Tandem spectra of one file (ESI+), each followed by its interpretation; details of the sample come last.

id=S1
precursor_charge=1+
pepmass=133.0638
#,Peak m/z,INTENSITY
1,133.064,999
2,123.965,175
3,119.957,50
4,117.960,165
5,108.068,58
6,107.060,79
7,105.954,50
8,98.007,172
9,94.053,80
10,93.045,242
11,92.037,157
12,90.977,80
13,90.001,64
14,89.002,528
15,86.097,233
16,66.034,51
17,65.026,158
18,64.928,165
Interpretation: Fragments with one fitting formula: 93.045 C5H5N2+, 86.097 C5H12N+, 66.034 C4H4N+. Possible markers: 86.097 (leucine or isoleucine immonium). Eluted at 419 s.

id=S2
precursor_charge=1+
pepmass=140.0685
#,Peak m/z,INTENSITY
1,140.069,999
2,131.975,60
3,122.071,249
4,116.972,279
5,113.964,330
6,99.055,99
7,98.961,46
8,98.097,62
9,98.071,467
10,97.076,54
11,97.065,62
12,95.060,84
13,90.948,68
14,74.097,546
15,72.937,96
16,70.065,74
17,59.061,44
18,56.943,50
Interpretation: Fragments with one fitting formula: 99.055 C4H7N2O+, 98.071 C4H8N3+, 95.060 C5H7N2+, 70.065 C4H8N+, 59.061 C2H7N2+. Eluted at 397 s.

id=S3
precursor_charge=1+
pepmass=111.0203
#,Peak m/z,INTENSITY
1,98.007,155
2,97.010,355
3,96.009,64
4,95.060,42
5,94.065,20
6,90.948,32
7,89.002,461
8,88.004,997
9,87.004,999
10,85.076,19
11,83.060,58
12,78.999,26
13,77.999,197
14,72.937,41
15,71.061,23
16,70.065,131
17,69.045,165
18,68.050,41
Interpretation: Unknown. Eluted at 396 s.

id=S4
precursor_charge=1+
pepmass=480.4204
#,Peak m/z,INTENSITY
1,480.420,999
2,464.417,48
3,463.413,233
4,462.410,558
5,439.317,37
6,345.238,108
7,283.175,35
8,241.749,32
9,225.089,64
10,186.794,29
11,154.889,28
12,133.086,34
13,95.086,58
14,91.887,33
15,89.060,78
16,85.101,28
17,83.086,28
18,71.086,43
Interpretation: Losses from the precursor: H2O to 462.410. Fragments with one fitting formula: 133.086 C6H13O3+, 95.086 C7H11+, 89.060 C4H9O2+, 85.101 C6H13+, 83.086 C6H11+, 71.086 C5H11+. Eluted at 417 s.

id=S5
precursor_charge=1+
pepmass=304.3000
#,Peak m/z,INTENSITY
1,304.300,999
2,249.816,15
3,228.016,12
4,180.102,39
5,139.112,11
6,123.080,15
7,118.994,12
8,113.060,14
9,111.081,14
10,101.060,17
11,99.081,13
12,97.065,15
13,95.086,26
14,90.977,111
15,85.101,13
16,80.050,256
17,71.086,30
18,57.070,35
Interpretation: Tentatively Cetylpyridinium, CCCCCCCCCCCCCCCC[n+]1ccccc1 or a related isomer (C21H38N, [M]+). Class: Pyridines and derivatives. This scan alone may not settle the call. Confidence 0.61. Eluted at 420 s.
Candidates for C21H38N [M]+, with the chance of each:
  Cetylpyridinium, CCCCCCCCCCCCCCCC[n+]1ccccc1: 61%
  other: 39%
Fragment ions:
  57.070 = C4H9+
  71.086 = C5H11+
  80.050 = C5H6N+
  85.101 = C6H13+
  95.086 = C7H11+
  304.300 = C21H38N+ (precursor)

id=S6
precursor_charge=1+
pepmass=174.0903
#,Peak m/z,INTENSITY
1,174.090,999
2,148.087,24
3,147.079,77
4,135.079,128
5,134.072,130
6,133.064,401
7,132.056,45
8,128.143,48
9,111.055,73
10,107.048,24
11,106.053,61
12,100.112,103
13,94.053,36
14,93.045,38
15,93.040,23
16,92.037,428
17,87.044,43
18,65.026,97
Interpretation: Losses from the precursor: HCN to 147.079. Fragments with one fitting formula: 134.072 C7H8N3+, 132.056 C7H6N3+, 100.112 C6H14N+. Eluted at 413 s.

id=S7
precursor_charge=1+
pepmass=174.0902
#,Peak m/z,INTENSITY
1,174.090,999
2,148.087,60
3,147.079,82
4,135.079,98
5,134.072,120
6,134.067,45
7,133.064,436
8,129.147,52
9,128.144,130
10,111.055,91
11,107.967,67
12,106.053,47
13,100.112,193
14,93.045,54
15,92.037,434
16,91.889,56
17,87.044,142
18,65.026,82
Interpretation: Losses from the precursor: HCN to 147.079. Fragments with one fitting formula: 134.072 C7H8N3+, 100.112 C6H14N+. Eluted at 402 s.

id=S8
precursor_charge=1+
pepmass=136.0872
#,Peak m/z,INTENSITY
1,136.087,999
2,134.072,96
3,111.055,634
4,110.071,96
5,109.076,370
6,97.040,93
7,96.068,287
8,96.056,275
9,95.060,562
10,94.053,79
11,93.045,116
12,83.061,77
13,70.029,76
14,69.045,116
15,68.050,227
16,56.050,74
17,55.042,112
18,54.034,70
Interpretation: Composition C7H10N3+; not identified further. Confidence 0.94. Eluted at 412 s.
Fragment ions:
  54.034 = C3H4N+ loss of C4H6N2
  56.050 = C3H6N+ loss of C4H4N2
  68.050 = C4H6N+ loss of C3H4N2
  69.045 = C3H5N2+ loss of C4H5N
  83.061 = C4H7N2+ loss of C3H3N
  93.045 = C5H5N2+ loss of C2H5N
  94.053 = C5H6N2+•
  95.060 = C5H7N2+ loss of C2H3N
  96.056 = C4H6N3+ loss of C3H4
  109.076 = C6H9N2+ loss of HCN
  110.071 = C5H8N3+ loss of C2H2
  136.087 = C7H10N3+ (precursor)

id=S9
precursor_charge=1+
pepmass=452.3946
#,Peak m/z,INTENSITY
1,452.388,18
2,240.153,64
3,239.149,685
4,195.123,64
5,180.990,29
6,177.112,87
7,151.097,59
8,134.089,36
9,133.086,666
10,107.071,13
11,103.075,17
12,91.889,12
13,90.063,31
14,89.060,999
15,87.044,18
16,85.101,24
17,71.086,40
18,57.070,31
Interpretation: [M+NH4]+ of C24H50O6; probably CCCCCCCCCCCCCCOCCOCCOCCOCCOCCO or a near isomer. Class: Organooxygen compounds. Confidence 0.75. Eluted at 396 s.
Candidates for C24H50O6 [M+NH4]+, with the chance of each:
  CCCCCCCCCCCCCCOCCOCCOCCOCCOCCO: 75%
  other: 25%
Fragment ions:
  71.086 = C5H11+
  151.097 = C6H15O4+
  195.123 = C8H19O5+
  239.149 = C10H23O6+

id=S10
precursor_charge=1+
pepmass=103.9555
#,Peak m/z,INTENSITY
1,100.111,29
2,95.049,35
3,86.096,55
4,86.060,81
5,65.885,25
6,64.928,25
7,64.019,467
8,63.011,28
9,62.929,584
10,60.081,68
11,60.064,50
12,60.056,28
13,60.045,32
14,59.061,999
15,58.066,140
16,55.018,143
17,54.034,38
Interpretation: No annotation. Eluted at 406 s.

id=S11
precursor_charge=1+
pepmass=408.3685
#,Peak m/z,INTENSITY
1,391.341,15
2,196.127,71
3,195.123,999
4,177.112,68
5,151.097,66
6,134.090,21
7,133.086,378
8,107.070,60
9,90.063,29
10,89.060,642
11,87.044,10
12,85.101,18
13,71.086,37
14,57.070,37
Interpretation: Tentatively 2-[2-[2-(2-tetradecoxyethoxy)ethoxy]ethoxy]ethanol, CCCCCCCCCCCCCCOCCOCCOCCOCCO or a related isomer (C22H46O5, [M+NH4]+). Class: Organooxygen compounds. Confidence 0.63. Eluted at 396 s.
Candidates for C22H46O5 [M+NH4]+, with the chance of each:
  2-[2-[2-(2-tetradecoxyethoxy)ethoxy]ethoxy]ethanol, CCCCCCCCCCCCCCOCCOCCOCCOCCO: 63%
  other: 37%
Fragment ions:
  107.070 = C4H11O3+
  151.097 = C6H15O4+
  195.123 = C8H19O5+

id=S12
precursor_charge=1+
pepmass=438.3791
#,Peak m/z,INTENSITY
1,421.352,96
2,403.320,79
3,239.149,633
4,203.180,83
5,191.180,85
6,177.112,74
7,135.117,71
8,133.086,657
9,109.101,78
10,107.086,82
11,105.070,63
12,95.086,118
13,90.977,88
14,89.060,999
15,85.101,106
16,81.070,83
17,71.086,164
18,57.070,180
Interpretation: Ion C23H52NO6+, likely [M+NH4]+ of C23H48O6; structure open. Class: Organooxygen compounds. Confidence 0.84. Eluted at 392 s.
Candidates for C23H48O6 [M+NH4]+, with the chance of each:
  2-[2-[2-[2-(2-tridecoxyethoxy)ethoxy]ethoxy]ethoxy]ethanol, CCCCCCCCCCCCCOCCOCCOCCOCCOCCO: 13%
  CCCCCCCCCCCC(C)OCCOCCOCCOCCOCCO (in silico): 8%
  CCCCCCCC(CCCCC)OCCOCCOCCOCCOCCO: 3%
  other: 76%
Fragment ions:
  57.070 = C4H9+
  71.086 = C5H11+
  81.070 = C6H9+
  85.101 = C6H13+
  95.086 = C7H11+
  105.070 = C8H9+
  107.086 = C8H11+
  109.101 = C8H13+
  135.117 = C10H15+
  191.180 = C14H23+
  203.180 = C15H23+
  239.149 = C10H23O6+ loss of C13H29N
  421.352 = C23H49O6+ loss of NH3

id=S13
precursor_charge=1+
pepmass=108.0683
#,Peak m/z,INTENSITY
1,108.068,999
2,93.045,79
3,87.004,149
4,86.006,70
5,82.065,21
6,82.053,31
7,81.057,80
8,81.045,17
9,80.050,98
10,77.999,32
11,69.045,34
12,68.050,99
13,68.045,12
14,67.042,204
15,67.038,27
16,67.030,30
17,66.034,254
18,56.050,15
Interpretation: Losses from the precursor: HCN to 81.057. Fragments with one fitting formula: 93.045 C5H5N2+, 81.045 C4H5N2+, 80.050 C5H6N+, 69.045 C3H5N2+, 68.050 C4H6N+, 67.030 C3H3N2+, 66.034 C4H4N+. Eluted at 408 s.

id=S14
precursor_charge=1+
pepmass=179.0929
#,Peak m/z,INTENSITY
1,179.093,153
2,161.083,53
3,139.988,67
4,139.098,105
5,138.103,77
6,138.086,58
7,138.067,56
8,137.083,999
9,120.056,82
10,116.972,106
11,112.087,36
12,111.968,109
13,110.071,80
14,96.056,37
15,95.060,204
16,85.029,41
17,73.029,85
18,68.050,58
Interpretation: Ion C8H11N4O+, likely [M+H]+ of C8H10N4O; structure open. Confidence 0.82. Eluted at 411 s.
Fragment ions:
  68.050 = C4H6N+ loss of C4H5N3O
  95.060 = C5H7N2+ loss of C3H4N2O
  110.071 = C5H8N3+ loss of C3H3NO
  120.056 = C6H6N3+ loss of C2H5NO
  137.083 = C6H9N4+ loss of C2H2O
  138.067 = C6H8N3O+ loss of C2H3N
  161.083 = C8H9N4+ loss of H2O
  179.093 = C8H11N4O+ (precursor)

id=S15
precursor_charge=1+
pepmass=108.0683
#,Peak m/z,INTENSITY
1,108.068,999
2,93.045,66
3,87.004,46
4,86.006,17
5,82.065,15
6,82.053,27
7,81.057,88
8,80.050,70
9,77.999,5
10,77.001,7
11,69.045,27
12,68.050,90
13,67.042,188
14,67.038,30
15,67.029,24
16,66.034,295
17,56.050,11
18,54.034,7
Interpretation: Losses from the precursor: HCN to 81.057. Fragments with one fitting formula: 93.045 C5H5N2+, 80.050 C5H6N+, 69.045 C3H5N2+, 68.050 C4H6N+, 67.029 C3H3N2+, 66.034 C4H4N+. Eluted at 418 s.

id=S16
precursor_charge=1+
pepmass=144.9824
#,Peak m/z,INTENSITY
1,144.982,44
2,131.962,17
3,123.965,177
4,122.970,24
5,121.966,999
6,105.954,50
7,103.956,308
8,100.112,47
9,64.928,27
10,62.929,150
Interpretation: Reads as inorganic or metal-containing ion. Confidence 0.80. Eluted at 400 s.

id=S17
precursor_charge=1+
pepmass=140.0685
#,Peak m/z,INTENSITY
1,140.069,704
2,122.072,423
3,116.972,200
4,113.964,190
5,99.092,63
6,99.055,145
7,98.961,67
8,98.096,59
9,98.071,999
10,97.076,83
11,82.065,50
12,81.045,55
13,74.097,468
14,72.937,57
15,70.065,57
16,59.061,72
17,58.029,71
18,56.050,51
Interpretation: Fragments with one fitting formula: 99.055 C4H7N2O+, 98.071 C4H8N3+, 81.045 C4H5N2+, 70.065 C4H8N+, 59.061 C2H7N2+, 58.029 C2H4NO+, 56.050 C3H6N+. Eluted at 408 s.

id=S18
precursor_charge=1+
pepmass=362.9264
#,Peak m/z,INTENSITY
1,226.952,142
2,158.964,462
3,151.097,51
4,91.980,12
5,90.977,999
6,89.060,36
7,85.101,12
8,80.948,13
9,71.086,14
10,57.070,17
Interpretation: Probably not a sample metabolite as such: salt cluster ion, C5H5O10Na6+. Confidence 0.94. Eluted at 410 s.

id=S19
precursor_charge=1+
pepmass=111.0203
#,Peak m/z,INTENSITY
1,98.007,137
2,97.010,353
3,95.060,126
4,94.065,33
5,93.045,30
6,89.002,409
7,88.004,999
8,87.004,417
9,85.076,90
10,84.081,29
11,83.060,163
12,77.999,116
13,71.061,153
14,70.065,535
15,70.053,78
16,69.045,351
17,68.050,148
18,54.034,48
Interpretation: No confident match or formula. Eluted at 418 s.

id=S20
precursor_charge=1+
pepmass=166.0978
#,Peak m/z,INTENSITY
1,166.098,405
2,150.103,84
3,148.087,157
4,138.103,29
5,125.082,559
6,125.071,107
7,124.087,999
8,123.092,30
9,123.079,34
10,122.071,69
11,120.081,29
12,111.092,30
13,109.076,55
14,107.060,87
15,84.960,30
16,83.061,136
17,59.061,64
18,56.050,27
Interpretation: Ion C8H12N3O+, likely [M+H]+ of C8H11N3O; structure open. Confidence 0.88. Eluted at 413 s.
Candidates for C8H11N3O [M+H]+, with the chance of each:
  N-(2,5-dimethylpyrimidin-4-yl)acetamide, CC(=O)Nc1nc(C)ncc1C (in silico): 9%
  CC(=O)Nc1cnc(C)nc1C (in silico): 4%
  CC(=O)Nc1nc(C)cnc1C (in silico): 4%
  other: 83%
Fragment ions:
  59.061 = C2H7N2+ loss of C6H5NO
  83.061 = C4H7N2+ loss of C4H5NO
  107.060 = C6H7N2+ loss of C2H5NO
  109.076 = C6H9N2+ loss of C2H3NO
  122.071 = C6H8N3+ loss of C2H4O
  124.087 = C6H10N3+ loss of C2H2O
  125.071 = C6H9N2O+ loss of C2H3N
  148.087 = C8H10N3+ loss of H2O
  166.098 = C8H12N3O+ (precursor)

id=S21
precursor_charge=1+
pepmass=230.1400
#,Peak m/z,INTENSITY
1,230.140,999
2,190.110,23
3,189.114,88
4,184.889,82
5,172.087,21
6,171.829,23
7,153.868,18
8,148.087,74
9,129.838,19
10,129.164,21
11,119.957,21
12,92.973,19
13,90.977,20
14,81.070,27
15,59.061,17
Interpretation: Composition C12H16N5+; not identified further. This scan alone may not settle the call. Confidence 0.92. Eluted at 408 s.
Fragment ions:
  59.061 = C2H7N2+ loss of C10H9N3
  81.070 = C6H9+ loss of C6H7N5
  148.087 = C8H10N3+ loss of C4H6N2
  172.087 = C10H10N3+ loss of C2H6N2
  189.114 = C10H13N4+ loss of C2H3N
  190.110 = C9H12N5+ loss of C3H4
  230.140 = C12H16N5+ (precursor)

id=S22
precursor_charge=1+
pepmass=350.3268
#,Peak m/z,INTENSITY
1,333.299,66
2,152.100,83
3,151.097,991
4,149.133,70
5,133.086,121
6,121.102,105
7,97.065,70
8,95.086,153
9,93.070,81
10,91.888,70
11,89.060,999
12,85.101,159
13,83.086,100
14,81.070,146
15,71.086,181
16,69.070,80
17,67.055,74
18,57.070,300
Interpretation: Tentatively 2-[2-(2-tridecoxyethoxy)ethoxy]ethanol, CCCCCCCCCCCCCOCCOCCOCCO or a related isomer (C19H40O4, [M+NH4]+). Class: Organooxygen compounds. Confidence 0.56. Eluted at 392 s.
Candidates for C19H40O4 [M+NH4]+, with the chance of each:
  2-[2-(2-tridecoxyethoxy)ethoxy]ethanol, CCCCCCCCCCCCCOCCOCCOCCO: 56%
  2-[2-[2-(11-methyldodecoxy)ethoxy]ethoxy]ethanol, CC(C)CCCCCCCCCCOCCOCCOCCO: 7%
  other: 37%
Fragment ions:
  57.070 = C4H9+
  67.055 = C5H7+
  69.070 = C5H9+
  71.086 = C5H11+
  81.070 = C6H9+
  83.086 = C6H11+
  85.101 = C6H13+
  93.070 = C7H9+
  95.086 = C7H11+
  97.065 = C6H9O+
  121.102 = C9H13+
  149.133 = C11H17+
  151.097 = C6H15O4+ loss of C13H29N

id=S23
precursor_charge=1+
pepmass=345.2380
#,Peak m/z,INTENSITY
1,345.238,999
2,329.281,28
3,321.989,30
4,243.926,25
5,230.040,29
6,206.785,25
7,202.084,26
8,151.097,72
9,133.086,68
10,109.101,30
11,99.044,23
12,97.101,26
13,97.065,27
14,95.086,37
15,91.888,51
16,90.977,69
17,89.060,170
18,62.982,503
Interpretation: Fragments with one fitting formula: 151.097 C6H15O4+, 133.086 C6H13O3+, 109.101 C8H13+, 97.101 C7H13+, 97.065 C6H9O+, 95.086 C7H11+, 89.060 C4H9O2+. Possible markers: 89.060 (polyethylene glycol unit). Eluted at 400 s.

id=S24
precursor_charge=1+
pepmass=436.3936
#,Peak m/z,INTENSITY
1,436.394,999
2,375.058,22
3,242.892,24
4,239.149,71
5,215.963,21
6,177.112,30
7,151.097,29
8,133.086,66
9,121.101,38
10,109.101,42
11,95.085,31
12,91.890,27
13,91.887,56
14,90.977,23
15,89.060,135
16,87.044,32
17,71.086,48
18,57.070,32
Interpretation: Fragments with one fitting formula: 151.097 C6H15O4+, 133.086 C6H13O3+, 121.101 C9H13+, 109.101 C8H13+, 95.085 C7H11+, 89.060 C4H9O2+, 87.044 C4H7O2+, 71.086 C5H11+, 57.070 C4H9+. Possible markers: 133.086 (polyethylene glycol unit), 89.060 (polyethylene glycol unit). Eluted at 404 s.

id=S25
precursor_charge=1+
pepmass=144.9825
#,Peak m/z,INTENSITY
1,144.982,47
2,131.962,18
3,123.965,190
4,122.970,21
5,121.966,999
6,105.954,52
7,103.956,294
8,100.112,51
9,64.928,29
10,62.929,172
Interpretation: Reads as inorganic or metal-containing ion. Confidence 0.80. Eluted at 413 s.

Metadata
Sample origin: Homo sapiens
Acquired on: Q Exactive
Study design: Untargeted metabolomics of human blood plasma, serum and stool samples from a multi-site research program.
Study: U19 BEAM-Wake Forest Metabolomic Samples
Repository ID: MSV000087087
